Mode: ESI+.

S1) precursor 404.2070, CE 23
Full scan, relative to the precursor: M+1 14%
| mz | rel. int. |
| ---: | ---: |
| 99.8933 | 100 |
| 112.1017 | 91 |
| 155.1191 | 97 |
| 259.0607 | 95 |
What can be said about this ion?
Ion formula probably C22H30NO6+. This scan alone may not settle the call. Much of the strong signal is not assigned to this ion. Observed at 609 s.

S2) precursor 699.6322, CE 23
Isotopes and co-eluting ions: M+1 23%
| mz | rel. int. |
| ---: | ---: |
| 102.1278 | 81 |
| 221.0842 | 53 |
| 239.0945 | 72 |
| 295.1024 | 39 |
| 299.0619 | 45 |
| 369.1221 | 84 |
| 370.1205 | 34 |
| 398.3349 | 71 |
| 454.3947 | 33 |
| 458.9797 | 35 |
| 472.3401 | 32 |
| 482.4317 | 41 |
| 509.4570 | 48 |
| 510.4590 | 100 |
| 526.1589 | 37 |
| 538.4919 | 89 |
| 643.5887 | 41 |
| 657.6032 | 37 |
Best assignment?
The ion is C42H84NO6+. The selected precursor is its M+1 isotope peak. Observed at 611 s.

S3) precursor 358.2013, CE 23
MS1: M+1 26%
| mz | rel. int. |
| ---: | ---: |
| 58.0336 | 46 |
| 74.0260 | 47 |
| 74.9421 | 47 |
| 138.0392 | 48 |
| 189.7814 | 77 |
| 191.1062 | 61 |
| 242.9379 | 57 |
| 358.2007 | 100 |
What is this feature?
Ion formula probably C21H28NO4+. This scan alone may not settle the call. Observed at 613 s.

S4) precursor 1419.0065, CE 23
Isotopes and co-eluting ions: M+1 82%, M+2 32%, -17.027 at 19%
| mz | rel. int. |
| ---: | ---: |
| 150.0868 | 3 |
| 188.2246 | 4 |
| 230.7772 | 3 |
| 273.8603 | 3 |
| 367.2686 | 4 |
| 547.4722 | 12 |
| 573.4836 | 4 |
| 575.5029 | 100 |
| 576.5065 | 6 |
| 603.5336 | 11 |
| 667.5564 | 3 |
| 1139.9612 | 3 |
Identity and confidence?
Ion formula probably C77H146NO17P2+. Much of the strong signal is not assigned to this ion. Observed at 614 s.

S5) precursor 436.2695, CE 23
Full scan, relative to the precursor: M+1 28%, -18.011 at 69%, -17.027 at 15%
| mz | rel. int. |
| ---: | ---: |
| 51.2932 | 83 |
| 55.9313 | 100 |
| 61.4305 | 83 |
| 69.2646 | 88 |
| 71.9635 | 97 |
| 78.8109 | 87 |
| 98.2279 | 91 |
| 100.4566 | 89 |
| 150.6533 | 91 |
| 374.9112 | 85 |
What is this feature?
Ion formula probably C24H38NO6+. This scan alone may not settle the call. Much of the strong signal is not assigned to this ion. Observed at 614 s.

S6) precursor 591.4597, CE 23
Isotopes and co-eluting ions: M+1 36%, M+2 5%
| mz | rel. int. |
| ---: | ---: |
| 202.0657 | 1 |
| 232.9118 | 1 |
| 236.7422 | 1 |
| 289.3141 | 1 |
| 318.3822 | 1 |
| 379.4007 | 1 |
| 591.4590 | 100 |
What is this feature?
The ion is C34H64NaO6+. This ion alone may not settle the call. Observed at 614 s.

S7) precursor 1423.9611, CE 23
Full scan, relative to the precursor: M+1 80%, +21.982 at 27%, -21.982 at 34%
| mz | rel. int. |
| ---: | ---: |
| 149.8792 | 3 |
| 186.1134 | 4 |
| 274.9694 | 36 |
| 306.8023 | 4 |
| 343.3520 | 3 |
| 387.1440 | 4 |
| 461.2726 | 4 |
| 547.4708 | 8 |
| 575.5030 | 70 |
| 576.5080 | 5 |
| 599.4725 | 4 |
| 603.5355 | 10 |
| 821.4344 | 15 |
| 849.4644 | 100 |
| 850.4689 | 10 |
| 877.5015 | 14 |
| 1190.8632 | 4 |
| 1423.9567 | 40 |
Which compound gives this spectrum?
Ion formula probably C77H142NaO17P2+. Much of the strong signal is not assigned to this ion. Observed at 614 s.

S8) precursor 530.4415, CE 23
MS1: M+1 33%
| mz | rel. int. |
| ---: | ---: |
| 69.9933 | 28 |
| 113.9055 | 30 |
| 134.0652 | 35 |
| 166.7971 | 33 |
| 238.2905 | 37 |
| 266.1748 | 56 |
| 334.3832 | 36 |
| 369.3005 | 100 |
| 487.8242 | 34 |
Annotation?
Ion formula probably C30H60NO6+. Observed at 615 s.

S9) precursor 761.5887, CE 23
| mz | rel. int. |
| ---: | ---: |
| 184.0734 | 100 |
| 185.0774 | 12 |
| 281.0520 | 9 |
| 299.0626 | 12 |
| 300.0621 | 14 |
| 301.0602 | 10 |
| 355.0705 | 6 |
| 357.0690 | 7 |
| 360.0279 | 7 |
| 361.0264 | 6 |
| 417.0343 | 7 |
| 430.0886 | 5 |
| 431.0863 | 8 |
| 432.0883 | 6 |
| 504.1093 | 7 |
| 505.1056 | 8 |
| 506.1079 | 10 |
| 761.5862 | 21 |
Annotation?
[M+H]+ of PC 34:1, C42H82NO8P. The selected precursor is its M+1 isotope peak. The spectrum may be mixed. Observed at 615 s.

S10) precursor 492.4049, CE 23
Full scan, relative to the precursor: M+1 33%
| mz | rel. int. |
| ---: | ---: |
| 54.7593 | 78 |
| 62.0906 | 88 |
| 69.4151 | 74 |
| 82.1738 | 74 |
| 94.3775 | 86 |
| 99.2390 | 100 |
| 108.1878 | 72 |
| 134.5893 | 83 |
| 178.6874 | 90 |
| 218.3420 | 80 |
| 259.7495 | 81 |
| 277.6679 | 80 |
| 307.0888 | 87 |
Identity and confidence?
Ion formula probably C30H54NO4+. This scan alone may not settle the call. Much of the strong signal is not assigned to this ion. Observed at 615 s.

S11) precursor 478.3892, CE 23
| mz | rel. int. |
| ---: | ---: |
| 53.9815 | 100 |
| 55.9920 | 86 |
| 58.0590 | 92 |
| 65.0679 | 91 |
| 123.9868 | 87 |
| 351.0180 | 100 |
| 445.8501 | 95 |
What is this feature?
Ion formula probably C29H52NO4+. This scan alone may not settle the call. Much of the strong signal is not assigned to this ion. The spectrum may be mixed. Observed at 616 s.

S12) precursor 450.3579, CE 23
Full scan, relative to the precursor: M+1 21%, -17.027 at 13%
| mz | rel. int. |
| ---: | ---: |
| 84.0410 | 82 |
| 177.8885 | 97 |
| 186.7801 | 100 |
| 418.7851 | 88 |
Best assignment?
Ion formula probably C27H48NO4+. Much of the strong signal is not assigned to this ion. Observed at 616 s.

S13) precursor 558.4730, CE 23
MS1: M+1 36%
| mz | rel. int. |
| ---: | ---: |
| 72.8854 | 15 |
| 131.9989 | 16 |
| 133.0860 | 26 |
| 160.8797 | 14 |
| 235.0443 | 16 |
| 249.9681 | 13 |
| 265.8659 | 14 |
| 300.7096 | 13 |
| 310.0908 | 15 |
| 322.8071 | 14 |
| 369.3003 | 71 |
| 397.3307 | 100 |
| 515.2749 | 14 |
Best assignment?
Ion formula probably C32H64NO6+. Observed at 617 s.
Assigned peaks: 397.3307 C24H45O4+; 369.3003 C22H41O4+

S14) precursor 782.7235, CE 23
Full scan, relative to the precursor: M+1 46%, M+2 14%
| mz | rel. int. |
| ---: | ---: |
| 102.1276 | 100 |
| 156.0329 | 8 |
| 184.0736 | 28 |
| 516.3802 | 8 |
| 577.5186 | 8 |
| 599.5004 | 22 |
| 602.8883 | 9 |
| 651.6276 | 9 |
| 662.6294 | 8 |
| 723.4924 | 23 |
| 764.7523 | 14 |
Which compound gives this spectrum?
Ion formula probably C48H96NO6+. This scan alone may not settle the call. Observed at 618 s.
Assigned peaks: 651.6276 C42H83O4+; 184.0736 C9H12O4+•

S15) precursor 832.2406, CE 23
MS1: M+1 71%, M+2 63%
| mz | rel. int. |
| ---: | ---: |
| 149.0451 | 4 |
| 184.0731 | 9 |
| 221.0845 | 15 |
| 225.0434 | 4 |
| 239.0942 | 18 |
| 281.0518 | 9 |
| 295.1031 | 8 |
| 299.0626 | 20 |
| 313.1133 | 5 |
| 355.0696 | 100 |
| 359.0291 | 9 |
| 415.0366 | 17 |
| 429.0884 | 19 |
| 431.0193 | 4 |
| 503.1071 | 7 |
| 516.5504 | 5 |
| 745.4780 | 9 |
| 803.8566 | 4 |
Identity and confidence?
Likely siloxane background ion. Observed at 619 s.

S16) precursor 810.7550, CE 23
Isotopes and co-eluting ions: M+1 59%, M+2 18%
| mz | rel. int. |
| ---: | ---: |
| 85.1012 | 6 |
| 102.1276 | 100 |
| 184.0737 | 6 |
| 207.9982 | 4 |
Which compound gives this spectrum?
Ion formula probably C50H100NO6+. Observed at 619 s.
Assigned peaks: 85.1012 C6H13+

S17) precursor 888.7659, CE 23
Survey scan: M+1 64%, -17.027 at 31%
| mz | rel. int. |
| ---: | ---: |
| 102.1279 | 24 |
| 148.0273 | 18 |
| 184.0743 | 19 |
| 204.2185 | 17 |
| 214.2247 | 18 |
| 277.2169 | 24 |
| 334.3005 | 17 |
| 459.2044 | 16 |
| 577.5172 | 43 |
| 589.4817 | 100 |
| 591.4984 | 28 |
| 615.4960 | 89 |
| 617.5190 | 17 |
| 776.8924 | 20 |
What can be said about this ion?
Ion formula probably C55H102NO7+. Observed at 620 s.

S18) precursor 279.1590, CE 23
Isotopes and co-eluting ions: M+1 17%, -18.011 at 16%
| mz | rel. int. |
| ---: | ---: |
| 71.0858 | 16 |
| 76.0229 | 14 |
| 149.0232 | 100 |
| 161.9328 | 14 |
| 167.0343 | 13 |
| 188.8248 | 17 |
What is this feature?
[M+H]+ of C16H22O4; a weak lead is MEHP, CCCCC(CC)COC(=O)c1ccccc1C(=O)O or something close to it. Class: Benzene and substituted derivatives. Observed at 620 s.
Assigned peaks: 167.0343 C8H7O4+; 149.0232 C8H5O3+; 71.0858 C5H11+
Structure candidates for C16H22O4 [M+H]+, most likely first: MEHP, CCCCC(CC)COC(=O)c1ccccc1C(=O)O (32%); Octyl hydrogen phthalate, CCCCCCCCOC(=O)c1ccccc1C(=O)O (4%); not listed (64%)

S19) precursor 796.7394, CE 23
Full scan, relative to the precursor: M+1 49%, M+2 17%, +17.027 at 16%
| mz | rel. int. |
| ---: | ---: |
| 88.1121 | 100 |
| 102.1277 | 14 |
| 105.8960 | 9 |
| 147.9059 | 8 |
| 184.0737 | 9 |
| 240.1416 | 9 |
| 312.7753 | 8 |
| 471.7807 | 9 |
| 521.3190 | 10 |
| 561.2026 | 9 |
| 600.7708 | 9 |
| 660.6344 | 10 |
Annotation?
The ion is C49H98NO6+. This scan alone may not settle the call. Observed at 620 s.

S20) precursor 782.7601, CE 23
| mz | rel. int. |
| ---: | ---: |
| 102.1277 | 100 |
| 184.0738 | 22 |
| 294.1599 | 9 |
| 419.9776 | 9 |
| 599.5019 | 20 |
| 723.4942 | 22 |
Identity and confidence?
Ion formula probably C49H100NO5+. The spectrum may be mixed. Observed at 621 s.

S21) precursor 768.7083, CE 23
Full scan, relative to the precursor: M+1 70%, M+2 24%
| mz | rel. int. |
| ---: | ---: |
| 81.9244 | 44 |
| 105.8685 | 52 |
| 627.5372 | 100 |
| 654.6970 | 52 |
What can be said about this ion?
Ion formula probably C47H94NO6+. This scan alone may not settle the call. Observed at 621 s.

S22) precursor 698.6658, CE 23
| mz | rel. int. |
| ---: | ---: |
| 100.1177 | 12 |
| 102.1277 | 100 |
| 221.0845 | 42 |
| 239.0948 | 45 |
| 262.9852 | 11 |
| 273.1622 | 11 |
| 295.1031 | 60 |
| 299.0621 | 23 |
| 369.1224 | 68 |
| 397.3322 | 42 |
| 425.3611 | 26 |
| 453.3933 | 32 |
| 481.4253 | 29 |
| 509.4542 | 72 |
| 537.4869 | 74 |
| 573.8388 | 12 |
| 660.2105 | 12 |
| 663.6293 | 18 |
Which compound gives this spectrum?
Ion formula probably C43H88NO5+. Much of the strong signal is not assigned to this ion. The spectrum may be mixed. Observed at 621 s.

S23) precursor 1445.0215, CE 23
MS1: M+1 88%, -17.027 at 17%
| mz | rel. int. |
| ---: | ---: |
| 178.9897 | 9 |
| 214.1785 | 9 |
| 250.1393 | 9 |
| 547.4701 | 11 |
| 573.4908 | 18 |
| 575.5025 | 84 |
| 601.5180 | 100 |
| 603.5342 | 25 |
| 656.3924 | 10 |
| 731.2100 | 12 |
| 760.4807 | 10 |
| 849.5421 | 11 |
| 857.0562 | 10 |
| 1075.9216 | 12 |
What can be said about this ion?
The ion is C79H148NO17P2+. Much of the strong signal is not assigned to this ion. Observed at 621 s.

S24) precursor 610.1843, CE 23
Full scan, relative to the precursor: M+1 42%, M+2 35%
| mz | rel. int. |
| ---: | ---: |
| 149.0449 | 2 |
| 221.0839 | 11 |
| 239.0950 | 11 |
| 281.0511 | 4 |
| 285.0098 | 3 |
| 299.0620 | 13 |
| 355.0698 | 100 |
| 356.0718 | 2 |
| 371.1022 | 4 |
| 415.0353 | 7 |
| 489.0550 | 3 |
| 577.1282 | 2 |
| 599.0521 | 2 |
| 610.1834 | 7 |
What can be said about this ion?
Likely siloxane background ion. Observed at 622 s.

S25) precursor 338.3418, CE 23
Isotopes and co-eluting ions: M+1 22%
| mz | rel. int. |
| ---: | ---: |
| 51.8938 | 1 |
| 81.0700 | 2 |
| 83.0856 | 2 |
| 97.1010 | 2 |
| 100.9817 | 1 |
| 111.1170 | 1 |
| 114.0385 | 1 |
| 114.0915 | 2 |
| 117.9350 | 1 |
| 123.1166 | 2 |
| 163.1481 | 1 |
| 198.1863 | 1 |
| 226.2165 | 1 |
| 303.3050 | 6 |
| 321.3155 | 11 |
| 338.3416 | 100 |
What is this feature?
A weak lead: FA 22:1 amide, C22H43NO, [M+H]+. Observed at 622 s.
Assigned peaks: 338.3416 C22H44NO+ precursor; 321.3155 C22H41O+; 303.3050 C22H39+; 226.2165 C14H28NO+; 163.1481 C12H19+; 123.1166 C9H15+; 114.0915 C6H12NO+; 111.1170 C8H15+; 97.1010 C7H13+; 83.0856 C6H11+; 81.0700 C6H9+

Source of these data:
Source: Homo sapiens
Acquired on: Thermo Orbitrap Exploris 240
Preparation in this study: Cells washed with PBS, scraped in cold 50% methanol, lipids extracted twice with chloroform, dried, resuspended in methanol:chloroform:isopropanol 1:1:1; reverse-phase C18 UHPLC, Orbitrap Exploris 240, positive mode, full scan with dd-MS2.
Run details: time: 24 hours post infection; material: cultured fibroblast cells; strain: HFF-hTERT fibroblasts; treatment: mock infection; infection status: Uninfected
Title: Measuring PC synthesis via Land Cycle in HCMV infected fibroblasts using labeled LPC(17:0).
